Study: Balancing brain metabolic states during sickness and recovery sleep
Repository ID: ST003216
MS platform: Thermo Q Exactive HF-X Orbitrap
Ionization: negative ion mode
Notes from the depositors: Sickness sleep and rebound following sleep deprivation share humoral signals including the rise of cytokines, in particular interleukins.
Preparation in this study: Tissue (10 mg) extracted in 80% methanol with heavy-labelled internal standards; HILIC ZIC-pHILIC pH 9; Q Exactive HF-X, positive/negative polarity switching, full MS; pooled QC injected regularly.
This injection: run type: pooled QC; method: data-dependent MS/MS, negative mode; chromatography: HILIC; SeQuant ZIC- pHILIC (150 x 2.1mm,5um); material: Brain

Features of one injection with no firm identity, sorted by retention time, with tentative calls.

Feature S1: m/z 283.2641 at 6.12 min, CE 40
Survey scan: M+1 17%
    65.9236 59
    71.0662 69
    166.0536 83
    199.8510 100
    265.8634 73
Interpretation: Composition C18H35O2-; not identified further. Much of the strong signal is not assigned to this ion.

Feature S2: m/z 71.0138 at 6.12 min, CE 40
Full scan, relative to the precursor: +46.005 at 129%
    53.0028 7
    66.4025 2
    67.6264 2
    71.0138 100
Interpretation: C3H3O2-; most likely C3H4O2 as [M-H]-. No structure assigned. This scan alone may not settle the call.
Chance of each structure for C3H4O2 [M-H]-: Acrylic acid, C=CC(=O)O: 31%; Malondialdehyde, O=CCC=O: 8%; 2-oxabicyclo[1.1.0]butan-1-ol, OC12CC1O2: 6%; other: 55%
Assigned peaks: 53.0028: C3HO-; 71.0138: C3H3O2- precursor

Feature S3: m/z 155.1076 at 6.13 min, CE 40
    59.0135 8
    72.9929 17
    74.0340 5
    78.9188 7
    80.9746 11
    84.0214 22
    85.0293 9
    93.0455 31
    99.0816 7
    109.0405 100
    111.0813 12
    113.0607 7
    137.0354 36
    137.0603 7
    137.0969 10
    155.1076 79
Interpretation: Best ion formula, uncertain: C9H15O2-. The spectrum may be mixed.

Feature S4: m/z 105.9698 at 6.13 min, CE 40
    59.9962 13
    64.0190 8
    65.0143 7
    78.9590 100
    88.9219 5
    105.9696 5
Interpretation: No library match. Formula: undetermined. Neutral losses: HCN to 78.9590. The spectrum may be mixed.

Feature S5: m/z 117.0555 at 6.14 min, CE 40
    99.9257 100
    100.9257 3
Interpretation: Best ion formula, uncertain: C5H9O3-. This ion alone may not settle the call. The spectrum may be mixed.

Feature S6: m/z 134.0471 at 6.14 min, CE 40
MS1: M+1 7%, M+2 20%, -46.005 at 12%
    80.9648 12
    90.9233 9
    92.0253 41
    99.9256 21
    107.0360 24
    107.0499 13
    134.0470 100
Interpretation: Composition C5H4N5-; not identified further. This scan alone may not settle the call.
Assigned peaks: 92.0253: C4H2N3-; 107.0360: C4H3N4-; 134.0470: C5H4N5- precursor

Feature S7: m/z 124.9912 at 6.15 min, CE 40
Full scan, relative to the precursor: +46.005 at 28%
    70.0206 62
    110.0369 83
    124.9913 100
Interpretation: Best ion formula, uncertain: C2H5O4S-. This ion alone may not settle the call.

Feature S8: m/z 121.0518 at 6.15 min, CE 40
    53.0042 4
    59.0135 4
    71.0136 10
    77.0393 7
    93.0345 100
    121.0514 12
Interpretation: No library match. Formula: undetermined. The spectrum may be mixed.

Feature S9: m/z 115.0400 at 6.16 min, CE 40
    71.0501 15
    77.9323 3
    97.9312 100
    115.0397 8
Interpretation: Composition C5H7O3-; not identified further. This scan alone may not settle the call. The spectrum may be mixed.

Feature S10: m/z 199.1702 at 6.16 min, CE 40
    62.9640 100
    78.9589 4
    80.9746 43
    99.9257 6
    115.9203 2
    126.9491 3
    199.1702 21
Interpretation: C12H23O2-; most likely C12H24O2 as [M-H]-. No structure assigned. Much of the strong signal is not assigned to this ion. The spectrum may be mixed.

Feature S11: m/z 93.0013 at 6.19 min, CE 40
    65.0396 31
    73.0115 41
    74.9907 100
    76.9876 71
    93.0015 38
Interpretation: Best ion formula, uncertain: C2H5O2S-. This ion alone may not settle the call. The spectrum may be mixed.

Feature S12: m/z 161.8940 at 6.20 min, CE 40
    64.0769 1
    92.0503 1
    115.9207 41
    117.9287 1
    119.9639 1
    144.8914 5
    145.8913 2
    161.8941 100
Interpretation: Likely inorganic or metal-containing ion.

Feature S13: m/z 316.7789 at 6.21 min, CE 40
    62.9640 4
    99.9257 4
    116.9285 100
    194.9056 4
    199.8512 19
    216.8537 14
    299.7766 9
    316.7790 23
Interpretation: Likely inorganic or metal-containing ion.

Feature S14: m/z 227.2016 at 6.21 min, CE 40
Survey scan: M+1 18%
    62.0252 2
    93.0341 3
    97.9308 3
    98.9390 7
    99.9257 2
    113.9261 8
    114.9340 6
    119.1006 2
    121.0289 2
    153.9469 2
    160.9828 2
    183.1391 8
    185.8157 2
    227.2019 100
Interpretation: C14H27O2-; most likely C14H28O2 as [M-H]-. No structure assigned.

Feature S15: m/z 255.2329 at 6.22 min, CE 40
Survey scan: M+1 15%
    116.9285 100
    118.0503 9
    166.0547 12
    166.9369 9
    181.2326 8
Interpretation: Best ion formula, uncertain: C16H31O2-. Much of the strong signal is not assigned to this ion.

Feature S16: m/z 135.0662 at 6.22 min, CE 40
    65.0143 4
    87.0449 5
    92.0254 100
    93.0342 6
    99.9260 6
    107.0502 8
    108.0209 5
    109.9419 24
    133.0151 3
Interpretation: Composition C5H11O4-; not identified further. The spectrum may be mixed.

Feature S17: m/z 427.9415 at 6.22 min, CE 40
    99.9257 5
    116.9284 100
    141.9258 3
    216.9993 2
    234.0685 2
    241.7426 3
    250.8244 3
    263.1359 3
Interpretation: Likely inorganic or metal-containing ion.

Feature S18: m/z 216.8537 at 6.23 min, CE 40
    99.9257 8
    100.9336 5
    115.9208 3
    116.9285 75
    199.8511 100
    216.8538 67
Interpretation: Likely inorganic or metal-containing ion.

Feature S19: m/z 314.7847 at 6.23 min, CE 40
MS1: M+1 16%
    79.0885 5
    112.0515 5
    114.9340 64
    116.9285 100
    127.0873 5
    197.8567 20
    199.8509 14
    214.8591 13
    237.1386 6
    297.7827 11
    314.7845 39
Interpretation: Likely inorganic or metal-containing ion.

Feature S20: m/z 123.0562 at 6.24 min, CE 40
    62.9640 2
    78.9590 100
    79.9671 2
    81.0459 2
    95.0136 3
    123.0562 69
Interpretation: Best ion formula, uncertain: C6H7N2O-. This scan alone may not settle the call. The spectrum may be mixed.

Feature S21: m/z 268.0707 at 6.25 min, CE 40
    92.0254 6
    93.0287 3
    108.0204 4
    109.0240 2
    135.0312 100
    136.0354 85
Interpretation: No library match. Formula: undetermined. The spectrum may be mixed.

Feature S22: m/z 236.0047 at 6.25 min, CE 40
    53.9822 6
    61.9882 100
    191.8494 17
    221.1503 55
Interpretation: Best ion formula, uncertain: C6H6NO9-.

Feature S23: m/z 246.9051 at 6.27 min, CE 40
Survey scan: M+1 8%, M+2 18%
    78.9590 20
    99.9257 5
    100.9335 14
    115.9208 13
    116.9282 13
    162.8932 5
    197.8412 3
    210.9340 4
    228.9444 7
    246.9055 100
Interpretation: Likely inorganic or metal-containing ion.

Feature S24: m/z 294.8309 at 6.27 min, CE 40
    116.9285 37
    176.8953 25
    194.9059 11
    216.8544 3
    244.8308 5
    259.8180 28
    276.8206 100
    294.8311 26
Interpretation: Likely inorganic or metal-containing ion.

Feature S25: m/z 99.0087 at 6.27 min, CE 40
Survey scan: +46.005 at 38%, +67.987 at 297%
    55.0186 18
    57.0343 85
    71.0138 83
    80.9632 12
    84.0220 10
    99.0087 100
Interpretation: C4H3O3-; most likely C4H4O3 as [M-H]-. No structure assigned.
